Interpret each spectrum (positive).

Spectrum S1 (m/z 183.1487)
TOP: m/z 156.1382 [C9H18NO+ (loss of HCN)], 183.1478 [C10H19N2O+ (precursor)]
LOW: m/z 116.9691, 157.1382, 161.9661
Identity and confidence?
Best ion formula, uncertain: C10H19N2O+. Confidence 0.70. Observed at 14.9 min.

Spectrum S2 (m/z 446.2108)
TOP: m/z 446.2071 [C26H28N3O4+ (precursor)]
MID: m/z 414.1784 [C25H24N3O3+ (loss of CH4O)]
LOW: m/z 213.0824, 303.1168 [C24H15+], 359.1773 [C23H23N2O2+ (loss of C3H5NO2)], 360.1816, 362.1259, 371.1759 [C24H23N2O2+ (loss of C2H5NO2)], 376.1609, 377.1349, 378.1452 [C21H20N3O4+ (loss of C5H8)], 401.1864 [C25H25N2O3+ (loss of CH3NO)], 415.1882, 416.1673, 429.2105
Annotation?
Tentatively CC1(C)C=Cc2c(ccc3c2[N+]([O-])=C2C3=CC34NC(=O)C5(CCCN5C3=O)CC4C2(C)C)O1 or a related isomer (C26H27N3O4, [M+H]+). Confidence 0.61. Observed at 15.7 min.
Possible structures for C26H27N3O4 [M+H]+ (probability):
  CC1(C)C=Cc2c(ccc3c2[N+]([O-])=C2C3=CC34NC(=O)C5(CCCN5C3=O)CC4C2(C)C)O1: 0.61
  other: 0.39

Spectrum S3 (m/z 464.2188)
TOP: m/z 464.2200 [C26H30N3O5+ (precursor)]
HIGH: m/z 446.2098 [C26H28N3O4+ (loss of H2O)]
MID: m/z 162.0557 [C9H8NO2+], 180.0642 [C9H10NO3+], 240.1434, 373.1922 [C24H25N2O2+ (loss of C2H5NO3)], 447.2131
LOW: m/z 151.0849, 163.0599, 181.0711, 241.1423, 268.1277 [C12H18N3O4+], 358.1781, 362.2266 [C23H28N3O+], 374.1791 [C24H24NO3+ (loss of C2H6N2O2)], 390.2129, 401.1730, 418.2212
What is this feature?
Ion C26H30N3O5+, likely [M+H]+ of C26H29N3O5; structure open. A better scan would help confirm this. Confidence 0.91. Observed at 15.7 min.

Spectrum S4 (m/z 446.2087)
TOP: m/z 446.2081 [C26H28N3O4+ (precursor)]
MID: m/z 359.1709, 414.1829 [C25H24N3O3+ (loss of CH4O)]
LOW: m/z 360.1927, 378.1426 [C21H20N3O4+ (loss of C5H8)], 386.1725 [C25H24NO3+ (loss of CH4N2O)], 401.1884 [C25H25N2O3+ (loss of CH3NO)], 415.1773
Which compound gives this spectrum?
Best ion formula, uncertain: C26H28N3O4+. Confidence 0.72. Observed at 15.7 min.

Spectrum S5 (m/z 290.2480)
TOP: m/z 290.2483 [C19H32NO+ (precursor)]
MID: m/z 272.2359 [C19H30N+ (loss of H2O)]
LOW: m/z 91.0530 [C7H7+], 96.0803 [C6H10N+], 105.0676, 117.0701 [C9H9+], 119.0725, 129.0693 [C10H9+], 132.0789, 133.0825, 134.0963 [C9H12N+], 142.1590 [C9H20N+], 146.0979 [C10H12N+], 148.1080, 172.1081, 174.1236, 198.1811, 273.2426
What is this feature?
Tentatively Preubetain B, CCCCCCCC1CC(O)C(Cc2ccccc2)N1C (C19H31NO, [M+H]+). Confidence 0.61. Observed at 16.2 min.
Possible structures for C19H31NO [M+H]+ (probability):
  Preubetain B, CCCCCCCC1CC(O)C(Cc2ccccc2)N1C: 0.61
  other: 0.39

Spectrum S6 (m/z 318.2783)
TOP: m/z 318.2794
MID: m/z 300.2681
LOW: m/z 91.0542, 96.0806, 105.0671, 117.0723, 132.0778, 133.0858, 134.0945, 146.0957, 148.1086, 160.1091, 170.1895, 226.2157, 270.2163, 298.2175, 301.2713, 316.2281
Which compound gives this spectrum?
Losses from the precursor: H2O to 300.2681. Candidate ion formulas, none certain: C21H36NO+ 0.93. Top candidate: [M+H]+ of C21H35NO. Assuming C21H36NO+: fragments: 300.2681 C21H34N+, 226.2157 C14H28NO+, 170.1895 C11H24N+, 146.0957 C10H12N+, 96.0806 C6H10N+, 91.0542 C7H7+. Observed at 17.3 min.

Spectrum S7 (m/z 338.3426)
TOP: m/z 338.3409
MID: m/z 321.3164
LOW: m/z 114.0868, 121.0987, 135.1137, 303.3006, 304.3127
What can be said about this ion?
Ion formula C22H44NO+; adduct and structure open. Observed at 17.6 min.

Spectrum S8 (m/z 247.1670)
TOP: m/z 124.0871 [C6H10N3+]
HIGH: m/z 247.1677 [C12H19N6+ (precursor)]
MID: m/z 125.0893, 148.0881 [C8H10N3+ (loss of C4H9N3)]
LOW: m/z 107.0584, 165.1133 [C8H13N4+ (loss of C4H6N2)], 189.1110, 190.1063, 206.1414 [C10H16N5+ (loss of C2H3N)]
What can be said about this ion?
Best ion formula, uncertain: C12H19N6+. Confidence 0.74. Observed at 22.0 min.

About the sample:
Organisms in the study include: Eurotium cristatum, Cladosporium tenuissimum, Penicillium sp., Penicillium oxalicum
Medium: tea-based medium
Treatment: EGCG bioconversion by fungus
Data set: 15 fungal isolates bioconversion EGCG
Keywords: flavan-3-ol B-ring fission analogues, Fuzhuan brick tea, dark teas, solid-state fermentation system, fungi, inclusion complexation
Accession: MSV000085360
